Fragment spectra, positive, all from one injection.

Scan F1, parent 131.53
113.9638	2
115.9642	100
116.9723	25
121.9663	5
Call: Reads as inorganic or metal-containing ion. (p = 0.80). It comes off at 624 s.

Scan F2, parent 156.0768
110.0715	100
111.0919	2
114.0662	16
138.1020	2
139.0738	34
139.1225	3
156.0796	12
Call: No annotation. It comes off at 627 s.

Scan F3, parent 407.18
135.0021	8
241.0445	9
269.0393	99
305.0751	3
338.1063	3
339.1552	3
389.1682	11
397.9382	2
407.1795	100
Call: Not annotated. It comes off at 633 s.

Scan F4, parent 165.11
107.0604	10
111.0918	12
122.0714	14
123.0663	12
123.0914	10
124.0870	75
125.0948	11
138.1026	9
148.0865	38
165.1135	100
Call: By mass alone: 111.0918 C6H11N2+. It comes off at 635 s.

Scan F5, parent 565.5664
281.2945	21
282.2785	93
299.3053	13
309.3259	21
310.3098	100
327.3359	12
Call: No confident match or formula. It comes off at 636 s.

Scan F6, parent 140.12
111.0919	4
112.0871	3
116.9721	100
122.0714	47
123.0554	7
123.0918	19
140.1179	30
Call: By mass alone: 123.0918 C7H11N2+. It comes off at 638 s.

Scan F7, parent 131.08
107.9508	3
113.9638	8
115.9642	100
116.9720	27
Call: Reads as inorganic or metal-containing ion. (p = 0.80). It comes off at 641 s.

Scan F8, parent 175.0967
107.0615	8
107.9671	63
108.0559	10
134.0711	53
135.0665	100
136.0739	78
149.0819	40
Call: By mass alone: 135.0665 C6H7N4+, 134.0711 C7H8N3+. It comes off at 642 s.

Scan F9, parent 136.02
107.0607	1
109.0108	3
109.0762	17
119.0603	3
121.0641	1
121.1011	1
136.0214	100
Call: Unassigned. It comes off at 646 s.

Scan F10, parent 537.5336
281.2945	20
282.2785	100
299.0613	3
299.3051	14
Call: No annotation. It comes off at 648 s.

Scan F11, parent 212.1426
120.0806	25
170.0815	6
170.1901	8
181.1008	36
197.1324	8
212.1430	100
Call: By mass alone: 120.0806 C8H10N+. Commonly read as 120.0806 (phenylalanine immonium), though other structures fit. It comes off at 650 s.

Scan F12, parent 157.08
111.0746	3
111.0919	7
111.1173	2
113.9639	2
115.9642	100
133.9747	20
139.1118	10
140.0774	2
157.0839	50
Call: Tentative composition C6H10N3O2+. What was isolated is the M+1 isotope of that ion. It comes off at 658 s.

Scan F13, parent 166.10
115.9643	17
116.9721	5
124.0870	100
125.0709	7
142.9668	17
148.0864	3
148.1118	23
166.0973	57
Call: No confident match or formula. It comes off at 660 s.

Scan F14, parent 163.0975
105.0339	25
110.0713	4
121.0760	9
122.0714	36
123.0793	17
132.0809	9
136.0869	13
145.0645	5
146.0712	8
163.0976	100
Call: By mass alone: 146.0712 C8H8N3+, 132.0809 C9H10N+, 121.0760 C7H9N2+. It comes off at 665 s.

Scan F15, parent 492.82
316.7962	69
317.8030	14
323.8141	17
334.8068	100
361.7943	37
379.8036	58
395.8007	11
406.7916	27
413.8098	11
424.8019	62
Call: Reads as inorganic or metal-containing ion. (p = 0.80). It comes off at 671 s.

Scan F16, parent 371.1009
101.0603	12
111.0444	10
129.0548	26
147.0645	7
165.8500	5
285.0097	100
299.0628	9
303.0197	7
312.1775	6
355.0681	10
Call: Reads as siloxane background ion. (p = 0.95). It comes off at 671 s.

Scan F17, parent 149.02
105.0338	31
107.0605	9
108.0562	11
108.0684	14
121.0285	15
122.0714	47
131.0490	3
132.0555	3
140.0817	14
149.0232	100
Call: Unknown. It comes off at 677 s.

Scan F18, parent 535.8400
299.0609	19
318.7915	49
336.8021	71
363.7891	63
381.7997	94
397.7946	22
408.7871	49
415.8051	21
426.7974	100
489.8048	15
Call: Reads as inorganic or metal-containing ion. (p = 0.80). It comes off at 681 s.

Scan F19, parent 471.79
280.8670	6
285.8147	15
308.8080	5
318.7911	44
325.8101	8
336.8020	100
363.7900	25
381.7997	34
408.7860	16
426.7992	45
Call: Reads as inorganic or metal-containing ion. (p = 0.80). It comes off at 682 s.

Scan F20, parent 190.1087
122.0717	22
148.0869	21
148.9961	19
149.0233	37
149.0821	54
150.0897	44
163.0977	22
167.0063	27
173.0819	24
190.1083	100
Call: By mass alone: 149.0821 C7H9N4+. It comes off at 682 s.

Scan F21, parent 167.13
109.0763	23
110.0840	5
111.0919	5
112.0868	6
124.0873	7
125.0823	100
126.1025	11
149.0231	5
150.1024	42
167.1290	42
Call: By mass alone: 150.1024 C8H12N3+, 126.1025 C6H12N3+, 112.0868 C5H10N3+, 111.0919 C6H11N2+, 109.0763 C6H9N2+. It comes off at 683 s.

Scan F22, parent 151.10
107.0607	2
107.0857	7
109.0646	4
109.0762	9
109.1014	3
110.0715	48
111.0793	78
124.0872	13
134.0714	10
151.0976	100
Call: By mass alone: 107.0857 C8H11+. It comes off at 686 s.

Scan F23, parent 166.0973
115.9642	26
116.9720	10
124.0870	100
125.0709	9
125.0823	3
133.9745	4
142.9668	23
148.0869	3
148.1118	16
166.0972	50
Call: By mass alone: 125.0709 C6H9N2O+. It comes off at 688 s.

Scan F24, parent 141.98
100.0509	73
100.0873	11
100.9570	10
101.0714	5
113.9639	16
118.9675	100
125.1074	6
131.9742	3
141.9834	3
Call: Reads as inorganic or metal-containing ion. This scan alone may not settle the call. (p = 0.78). It comes off at 688 s.

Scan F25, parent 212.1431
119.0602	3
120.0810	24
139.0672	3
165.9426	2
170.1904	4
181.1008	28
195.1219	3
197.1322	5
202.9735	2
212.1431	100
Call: By mass alone: 120.0810 C8H10N+. Commonly read as 120.0810 (phenylalanine immonium), though other structures fit. It comes off at 689 s.

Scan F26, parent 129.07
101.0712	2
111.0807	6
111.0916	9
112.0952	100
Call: Not annotated. It comes off at 689 s.

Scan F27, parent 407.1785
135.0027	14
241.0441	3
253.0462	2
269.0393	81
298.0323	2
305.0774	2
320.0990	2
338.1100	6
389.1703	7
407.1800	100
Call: Not annotated. It comes off at 690 s.

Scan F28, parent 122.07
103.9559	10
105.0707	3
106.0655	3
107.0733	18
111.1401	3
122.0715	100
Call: No confident match or formula. It comes off at 691 s.

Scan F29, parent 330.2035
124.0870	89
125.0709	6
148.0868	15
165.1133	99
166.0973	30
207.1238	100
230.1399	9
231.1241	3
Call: By mass alone: 166.0973 C8H12N3O+, 125.0709 C6H9N2O+. It comes off at 691 s.

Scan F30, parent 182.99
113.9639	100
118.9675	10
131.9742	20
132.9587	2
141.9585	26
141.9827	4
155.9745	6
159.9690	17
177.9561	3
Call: Reads as inorganic or metal-containing ion. (p = 0.80). It comes off at 693 s.

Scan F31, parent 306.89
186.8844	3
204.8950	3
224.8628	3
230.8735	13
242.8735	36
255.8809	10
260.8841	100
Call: Reads as inorganic or metal-containing ion. (p = 0.80). It comes off at 693 s.

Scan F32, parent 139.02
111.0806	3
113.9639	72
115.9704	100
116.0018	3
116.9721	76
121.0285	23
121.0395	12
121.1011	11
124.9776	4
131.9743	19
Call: Reads as inorganic or metal-containing ion. (p = 0.80). It comes off at 699 s.

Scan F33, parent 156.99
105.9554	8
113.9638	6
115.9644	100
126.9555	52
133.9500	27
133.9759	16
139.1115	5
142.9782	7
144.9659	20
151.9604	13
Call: Reads as inorganic or metal-containing ion. (p = 0.80). It comes off at 700 s.

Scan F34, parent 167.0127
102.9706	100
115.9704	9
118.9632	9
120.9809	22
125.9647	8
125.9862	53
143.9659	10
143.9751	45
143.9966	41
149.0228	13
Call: Reads as metal adduct ion. (p = 0.58). It comes off at 701 s.

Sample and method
Instrument: qExactive
Study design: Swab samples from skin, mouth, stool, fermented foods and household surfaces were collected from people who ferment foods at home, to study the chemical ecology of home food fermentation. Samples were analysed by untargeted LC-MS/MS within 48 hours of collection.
Run type: blank
Method: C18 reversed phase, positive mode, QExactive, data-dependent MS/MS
Project: Fermentation Festival Samples GNPS
Keywords: Fermentation
